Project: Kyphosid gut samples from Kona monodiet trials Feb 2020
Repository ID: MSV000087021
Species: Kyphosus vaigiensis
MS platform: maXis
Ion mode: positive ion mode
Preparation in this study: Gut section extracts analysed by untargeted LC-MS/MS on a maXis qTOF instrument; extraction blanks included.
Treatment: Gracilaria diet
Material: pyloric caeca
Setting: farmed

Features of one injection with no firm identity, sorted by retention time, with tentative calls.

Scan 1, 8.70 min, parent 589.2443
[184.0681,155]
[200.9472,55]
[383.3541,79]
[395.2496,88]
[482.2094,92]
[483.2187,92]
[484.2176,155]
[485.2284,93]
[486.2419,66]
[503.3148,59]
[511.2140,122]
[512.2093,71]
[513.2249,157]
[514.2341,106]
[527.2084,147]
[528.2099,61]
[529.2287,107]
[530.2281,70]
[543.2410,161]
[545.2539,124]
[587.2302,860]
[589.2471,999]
Tentative composition C35H33N4O5+.

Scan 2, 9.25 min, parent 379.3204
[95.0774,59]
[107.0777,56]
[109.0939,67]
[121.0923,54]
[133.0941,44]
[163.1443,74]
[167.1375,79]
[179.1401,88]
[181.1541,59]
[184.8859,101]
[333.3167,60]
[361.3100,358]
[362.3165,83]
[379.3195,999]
Ion formula C24H43O3+; adduct and structure open. A better scan would help confirm this.

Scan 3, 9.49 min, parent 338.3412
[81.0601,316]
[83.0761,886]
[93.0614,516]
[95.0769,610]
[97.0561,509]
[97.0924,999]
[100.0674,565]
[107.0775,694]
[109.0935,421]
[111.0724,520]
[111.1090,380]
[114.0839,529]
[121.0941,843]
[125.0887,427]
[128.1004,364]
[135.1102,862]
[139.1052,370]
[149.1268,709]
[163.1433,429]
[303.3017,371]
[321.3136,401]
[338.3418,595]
Ion formula C22H44NO+; adduct and structure open. A better scan would help confirm this. Some main peaks are unassigned, so the spectrum may be mixed.
